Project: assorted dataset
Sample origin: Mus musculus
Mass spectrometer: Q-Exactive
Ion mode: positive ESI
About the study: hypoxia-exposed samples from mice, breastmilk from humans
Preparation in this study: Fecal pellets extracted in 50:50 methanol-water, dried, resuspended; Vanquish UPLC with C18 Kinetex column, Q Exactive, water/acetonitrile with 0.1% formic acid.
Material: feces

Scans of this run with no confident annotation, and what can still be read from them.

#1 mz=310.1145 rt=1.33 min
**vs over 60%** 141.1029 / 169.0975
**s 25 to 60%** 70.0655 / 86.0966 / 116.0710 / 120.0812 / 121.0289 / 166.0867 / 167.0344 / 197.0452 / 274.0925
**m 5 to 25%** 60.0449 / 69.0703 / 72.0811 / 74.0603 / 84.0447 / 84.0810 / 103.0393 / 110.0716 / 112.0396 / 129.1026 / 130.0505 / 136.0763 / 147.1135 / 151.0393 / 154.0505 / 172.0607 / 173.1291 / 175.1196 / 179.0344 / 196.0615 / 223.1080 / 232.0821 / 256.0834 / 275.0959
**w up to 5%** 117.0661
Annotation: Ion formula probably C11H20NO9+. Estimated probability 0.82.
Peak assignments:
- 60.0449 = C2H6NO+
- 69.0703 = C5H9+
- 70.0655 = C4H8N+
- 72.0811 = C4H10N+
- 74.0603 = C3H8NO+
- 84.0447 = C4H6NO+
- 84.0810 = C5H10N+
- 86.0966 = C5H12N+
- 103.0393 = C4H7O3+
- 112.0396 = C5H6NO2+
- 116.0710 = C5H10NO2+
- 120.0812 = C8H10N+
- 121.0289 = C7H5O2+
- 130.0505 = C5H8NO3+
- 136.0763 = C8H10NO+
- 151.0393 = C8H7O3+
- 154.0505 = C7H8NO3+
- 166.0867 = C9H12NO2+
- 167.0344 = C8H7O4+
- 172.0607 = C7H10NO4+
- 179.0344 = C9H7O4+
- 196.0615 = C9H10NO4+
- 197.0452 = C9H9O5+
- 232.0821 = C9H14NO6+ (loss of C2H6O3)
- 256.0834 = C11H14NO6+ (loss of 3 H2O)
- 274.0925 = C11H16NO7+ (loss of 2 H2O)

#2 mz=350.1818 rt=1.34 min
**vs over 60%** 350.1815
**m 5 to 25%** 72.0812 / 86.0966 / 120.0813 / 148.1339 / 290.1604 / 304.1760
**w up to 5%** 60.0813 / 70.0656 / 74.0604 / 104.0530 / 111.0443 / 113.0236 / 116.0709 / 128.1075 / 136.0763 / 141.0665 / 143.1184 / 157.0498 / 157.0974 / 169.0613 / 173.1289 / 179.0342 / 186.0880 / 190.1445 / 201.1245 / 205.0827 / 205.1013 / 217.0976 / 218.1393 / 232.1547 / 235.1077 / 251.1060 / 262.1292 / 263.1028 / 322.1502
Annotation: Ion formula probably C15H28NO8+. A better scan would help confirm this. Estimated probability 0.79.
Peak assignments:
- 60.0813 = C3H10N+
- 70.0656 = C4H8N+
- 72.0812 = C4H10N+
- 74.0604 = C3H8NO+
- 86.0966 = C5H12N+
- 111.0443 = C6H7O2+
- 113.0236 = C5H5O3+
- 116.0709 = C5H10NO2+
- 120.0813 = C8H10N+
- 128.1075 = C7H14NO+
- 136.0763 = C8H10NO+
- 148.1339 = C7H18NO2+
- 157.0498 = C7H9O4+
- 179.0342 = C9H7O4+
- 190.1445 = C9H20NO3+
- 218.1393 = C10H20NO4+
- 232.1547 = C11H22NO4+
- 262.1292 = C11H20NO6+ (loss of C4H8O2)
- 290.1604 = C13H24NO6+ (loss of C2H4O2)
- 304.1760 = C14H26NO6+ (loss of CH2O2)
- 322.1502 = C13H24NO8+ (loss of C2H4)
- 350.1815 = C15H28NO8+ (precursor)

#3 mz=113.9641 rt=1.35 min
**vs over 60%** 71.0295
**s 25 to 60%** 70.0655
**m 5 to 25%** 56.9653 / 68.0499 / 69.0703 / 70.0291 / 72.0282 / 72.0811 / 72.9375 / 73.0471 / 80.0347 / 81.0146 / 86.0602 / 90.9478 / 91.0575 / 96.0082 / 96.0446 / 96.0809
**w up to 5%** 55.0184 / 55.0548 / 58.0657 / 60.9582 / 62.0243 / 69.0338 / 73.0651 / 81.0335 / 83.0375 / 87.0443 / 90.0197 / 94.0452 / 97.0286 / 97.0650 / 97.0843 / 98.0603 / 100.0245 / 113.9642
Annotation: No confident match or formula.

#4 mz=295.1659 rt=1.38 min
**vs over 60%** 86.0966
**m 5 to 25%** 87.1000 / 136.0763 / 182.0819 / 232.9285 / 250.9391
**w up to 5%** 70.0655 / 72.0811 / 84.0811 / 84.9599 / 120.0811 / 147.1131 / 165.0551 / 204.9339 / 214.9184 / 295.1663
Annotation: Likely H-Leu-Tyr-OH, CC(C)CC(N)C(=O)NC(Cc1ccc(O)cc1)C(=O)O or a close isomer (C15H22N2O4, [M+H]+). Likely class: Carboxylic acids and derivatives. Estimated probability 0.88.
Peak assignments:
- 86.0966 = C5H12N+
- 136.0763 = C8H10NO+
- 165.0551 = C9H9O3+
- 182.0819 = C9H12NO3+
- 295.1663 = C15H23N2O4+ (precursor)
Possible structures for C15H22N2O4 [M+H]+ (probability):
- 21% H-Leu-Tyr-OH, CC(C)CC(N)C(=O)NC(Cc1ccc(O)cc1)C(=O)O
- 14% Ile-Tyr, CCC(C)C(N)C(=O)NC(Cc1ccc(O)cc1)C(=O)O
- 65% not listed

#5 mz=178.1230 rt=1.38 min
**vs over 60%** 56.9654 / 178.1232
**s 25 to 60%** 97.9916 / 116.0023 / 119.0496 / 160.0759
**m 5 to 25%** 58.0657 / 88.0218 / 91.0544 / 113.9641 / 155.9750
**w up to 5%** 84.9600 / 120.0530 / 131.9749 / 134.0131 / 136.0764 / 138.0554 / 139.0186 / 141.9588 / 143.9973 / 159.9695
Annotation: Ion formula probably C11H16NO+. The call may need more than this one scan. Some main peaks are unassigned, so the spectrum may be mixed.

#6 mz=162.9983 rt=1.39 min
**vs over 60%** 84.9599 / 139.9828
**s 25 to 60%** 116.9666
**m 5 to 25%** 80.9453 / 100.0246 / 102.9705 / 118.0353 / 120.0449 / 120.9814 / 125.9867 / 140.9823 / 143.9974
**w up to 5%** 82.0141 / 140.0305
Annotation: Likely inorganic or metal-containing ion. Estimated probability 0.80.

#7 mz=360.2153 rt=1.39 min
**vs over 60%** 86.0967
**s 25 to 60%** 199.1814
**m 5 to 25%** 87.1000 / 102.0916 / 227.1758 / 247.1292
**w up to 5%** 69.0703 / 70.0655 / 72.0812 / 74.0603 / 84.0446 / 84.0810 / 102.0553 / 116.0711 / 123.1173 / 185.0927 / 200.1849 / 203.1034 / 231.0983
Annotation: Likely formula C16H29N3O6 ([M+H]+, ion C16H30N3O6+). Estimated probability 0.96.
Peak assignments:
- 86.0967 = C5H12N+
- 102.0916 = C5H12NO+
- 199.1814 = C11H23N2O+
- 203.1034 = C8H15N2O4+
- 227.1758 = C12H23N2O2+
- 247.1292 = C10H19N2O5+
Possible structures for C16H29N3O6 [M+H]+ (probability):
- 11% Ile-Ile-Asp, CCC(C)C(N)C(=O)NC(C(=O)NC(CC(=O)O)C(=O)O)C(C)CC
- 9% Ile-Leu-Asp, CCC(C)C(N)C(=O)NC(CC(C)C)C(=O)NC(CC(=O)O)C(=O)O
- 8% Leu-Ile-Asp, CCC(C)C(NC(=O)C(N)CC(C)C)C(=O)NC(CC(=O)O)C(=O)O
- 6% Leu-Leu-Asp, CC(C)CC(N)C(=O)NC(CC(C)C)C(=O)NC(CC(=O)O)C(=O)O
- 66% not listed

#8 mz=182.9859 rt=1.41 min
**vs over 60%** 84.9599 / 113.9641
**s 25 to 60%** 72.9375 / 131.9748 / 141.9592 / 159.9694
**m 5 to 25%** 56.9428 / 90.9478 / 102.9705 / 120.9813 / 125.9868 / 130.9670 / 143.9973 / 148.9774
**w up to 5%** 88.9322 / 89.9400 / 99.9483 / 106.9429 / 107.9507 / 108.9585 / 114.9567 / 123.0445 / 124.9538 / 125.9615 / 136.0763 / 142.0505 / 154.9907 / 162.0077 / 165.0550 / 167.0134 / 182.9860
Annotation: Likely inorganic or metal-containing ion. Estimated probability 0.80.
